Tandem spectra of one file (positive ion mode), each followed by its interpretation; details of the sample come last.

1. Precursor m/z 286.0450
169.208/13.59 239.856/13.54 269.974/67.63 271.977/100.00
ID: Likely inorganic or metal-containing ion. Retention time: 1038 s.

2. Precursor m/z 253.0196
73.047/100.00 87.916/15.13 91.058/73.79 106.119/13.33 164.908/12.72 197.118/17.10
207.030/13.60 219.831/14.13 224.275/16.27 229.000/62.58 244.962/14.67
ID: Reads as iron adduct ion (FeC7H17O4S+). This scan alone may not settle the call. Retention time: 1038 s.

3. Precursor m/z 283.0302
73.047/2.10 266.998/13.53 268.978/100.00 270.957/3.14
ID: Likely inorganic or metal-containing ion. Retention time: 1041 s.

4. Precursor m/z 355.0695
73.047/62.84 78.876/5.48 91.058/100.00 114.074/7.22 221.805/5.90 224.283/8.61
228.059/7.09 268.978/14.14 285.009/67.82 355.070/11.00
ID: Likely siloxane background ion. Retention time: 1041 s.

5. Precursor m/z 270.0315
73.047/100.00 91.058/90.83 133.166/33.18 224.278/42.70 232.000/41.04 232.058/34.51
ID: Likely siloxane background ion. This scan alone may not settle the call. Retention time: 1042 s.

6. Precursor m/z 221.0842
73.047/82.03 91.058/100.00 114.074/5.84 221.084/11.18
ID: Likely metal adduct ion. Retention time: 1043 s.

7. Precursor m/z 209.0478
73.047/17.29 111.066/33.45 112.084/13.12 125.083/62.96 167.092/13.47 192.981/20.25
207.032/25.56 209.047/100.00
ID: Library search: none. No formula scored well. Low-mass fragments fit 111.066 C4H7N4+. Retention time: 1043 s.

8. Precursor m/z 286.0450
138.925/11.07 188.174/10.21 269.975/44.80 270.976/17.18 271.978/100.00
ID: Likely inorganic or metal-containing ion. This scan alone may not settle the call. Retention time: 1043 s.

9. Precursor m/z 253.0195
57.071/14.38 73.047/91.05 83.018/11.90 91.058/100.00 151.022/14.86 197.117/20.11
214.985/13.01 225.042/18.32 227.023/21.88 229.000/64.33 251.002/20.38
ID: Reads as iron adduct ion (FeC7H17O4S+). Retention time: 1043 s.

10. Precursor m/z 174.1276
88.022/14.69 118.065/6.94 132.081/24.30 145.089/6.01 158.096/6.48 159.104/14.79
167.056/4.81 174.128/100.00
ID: [M+H]+ of C12H15N, probably 2,2,4-Trimethyl-1,2-dihydroquinoline, CC1=CC(C)(C)Nc2ccccc21. Retention time: 1046 s.
Chance of each structure for C12H15N [M+H]+: 2,2,4-Trimethyl-1,2-dihydroquinoline, CC1=CC(C)(C)Nc2ccccc21 (83%); not listed (17%)
Peak assignments: 174.128 C12H16N+ precursor; 159.104 C11H13N+•; 158.096 C11H12N+ (CH4 lost); 145.089 C10H11N+•; 132.081 C9H10N+ (C3H6 lost); 118.065 C8H8N+ (C4H8 lost)

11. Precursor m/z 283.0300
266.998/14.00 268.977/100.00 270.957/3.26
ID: Likely inorganic or metal-containing ion. Retention time: 1046 s.

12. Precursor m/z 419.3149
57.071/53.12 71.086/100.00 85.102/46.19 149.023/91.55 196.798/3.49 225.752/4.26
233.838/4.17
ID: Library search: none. No formula scored well. Low-mass fragments fit 85.102 C6H13+, 71.086 C5H11+. Retention time: 1046 s.

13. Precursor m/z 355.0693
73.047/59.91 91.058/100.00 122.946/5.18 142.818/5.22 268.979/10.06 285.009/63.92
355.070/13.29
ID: Likely siloxane background ion. Retention time: 1047 s.

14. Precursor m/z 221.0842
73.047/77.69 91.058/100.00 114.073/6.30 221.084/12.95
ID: Likely metal adduct ion. Retention time: 1048 s.

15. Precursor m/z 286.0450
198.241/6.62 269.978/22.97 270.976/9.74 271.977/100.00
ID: Likely inorganic or metal-containing ion. This scan alone may not settle the call. Retention time: 1049 s.

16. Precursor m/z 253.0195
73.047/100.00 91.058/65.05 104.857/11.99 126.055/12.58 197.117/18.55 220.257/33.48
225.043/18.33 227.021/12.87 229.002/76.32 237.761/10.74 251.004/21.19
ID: Reads as iron adduct ion (FeC7H17O4S+). Retention time: 1049 s.

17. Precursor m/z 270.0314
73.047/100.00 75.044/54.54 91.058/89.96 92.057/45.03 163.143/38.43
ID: Likely siloxane background ion. This scan alone may not settle the call. Retention time: 1049 s.

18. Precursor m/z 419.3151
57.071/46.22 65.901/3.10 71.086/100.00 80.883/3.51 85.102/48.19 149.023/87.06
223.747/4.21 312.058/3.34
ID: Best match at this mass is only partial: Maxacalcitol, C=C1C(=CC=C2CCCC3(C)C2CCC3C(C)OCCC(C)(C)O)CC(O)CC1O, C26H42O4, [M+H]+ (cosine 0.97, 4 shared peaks). Candidate ion formulas, none certain: C26H43O4+ (65% of fragment height). Top candidate: [M+H]+ of C26H42O4. Assuming C26H43O4+: main product ions: 149.023 C8H5O3+, 85.102 C6H13+, 71.086 C5H11+, 57.071 C4H9+. Retention time: 1052 s.

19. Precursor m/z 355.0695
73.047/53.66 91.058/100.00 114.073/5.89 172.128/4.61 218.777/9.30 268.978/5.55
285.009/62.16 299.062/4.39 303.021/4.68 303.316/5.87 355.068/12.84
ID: Likely siloxane background ion. Retention time: 1052 s.

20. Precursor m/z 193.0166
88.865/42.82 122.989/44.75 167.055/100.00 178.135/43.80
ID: Likely siloxane background ion. This scan alone may not settle the call. Retention time: 1054 s.

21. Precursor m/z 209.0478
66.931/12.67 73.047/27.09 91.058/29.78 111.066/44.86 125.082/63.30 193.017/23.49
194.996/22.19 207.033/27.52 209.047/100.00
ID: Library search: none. No formula scored well. Low-mass fragments fit 111.066 C4H7N4+. Retention time: 1054 s.

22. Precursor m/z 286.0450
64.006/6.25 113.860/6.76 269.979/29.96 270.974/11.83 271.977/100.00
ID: Likely inorganic or metal-containing ion. This scan alone may not settle the call. Retention time: 1054 s.

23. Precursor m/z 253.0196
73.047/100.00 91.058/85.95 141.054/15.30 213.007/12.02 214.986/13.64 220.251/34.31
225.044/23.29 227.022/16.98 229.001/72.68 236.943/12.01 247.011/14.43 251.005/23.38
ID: Reads as iron adduct ion (FeC7H17O4S+). Retention time: 1054 s.

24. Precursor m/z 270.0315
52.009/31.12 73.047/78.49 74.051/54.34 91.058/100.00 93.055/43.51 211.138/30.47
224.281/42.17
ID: Likely siloxane background ion. This scan alone may not settle the call. Retention time: 1055 s.

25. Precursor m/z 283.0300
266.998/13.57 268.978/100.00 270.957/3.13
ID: Likely inorganic or metal-containing ion. Retention time: 1056 s.

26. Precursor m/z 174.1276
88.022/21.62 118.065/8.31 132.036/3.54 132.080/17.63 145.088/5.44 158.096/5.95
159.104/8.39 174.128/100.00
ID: [M+H]+ of C12H15N, probably 2,2,4-Trimethyl-1,2-dihydroquinoline, CC1=CC(C)(C)Nc2ccccc21. Retention time: 1057 s.
Chance of each structure for C12H15N [M+H]+: 2,2,4-Trimethyl-1,2-dihydroquinoline, CC1=CC(C)(C)Nc2ccccc21 (83%); not listed (17%)
Peak assignments: 174.128 C12H16N+ precursor; 159.104 C11H13N+•; 158.096 C11H12N+ (CH4 lost); 145.088 C10H11N+•; 132.080 C9H10N+ (C3H6 lost); 118.065 C8H8N+ (C4H8 lost)

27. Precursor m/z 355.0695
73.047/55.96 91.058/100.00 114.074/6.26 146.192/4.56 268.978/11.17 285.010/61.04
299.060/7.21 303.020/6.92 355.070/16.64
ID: Likely siloxane background ion. Retention time: 1058 s.

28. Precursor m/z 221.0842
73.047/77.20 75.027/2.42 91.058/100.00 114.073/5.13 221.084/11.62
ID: Likely metal adduct ion. Retention time: 1059 s.

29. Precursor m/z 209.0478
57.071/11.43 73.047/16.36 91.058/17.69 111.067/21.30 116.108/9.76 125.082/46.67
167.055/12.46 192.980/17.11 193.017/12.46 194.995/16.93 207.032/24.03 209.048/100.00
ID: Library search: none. No formula scored well. Low-mass fragments fit 111.067 C4H7N4+. Retention time: 1059 s.

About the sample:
Sample origin: Escherichia coli
Mass spectrometer: Q Exactive HF
Preparation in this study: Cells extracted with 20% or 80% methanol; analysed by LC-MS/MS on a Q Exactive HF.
Genotype: cutA knockout
Extract: 80% methanol
Strain: BW25113
Study: Non-targeted metabolomics of Escherichia coli and Synechococcus elongatus cell extract WT and deltacutA mutant
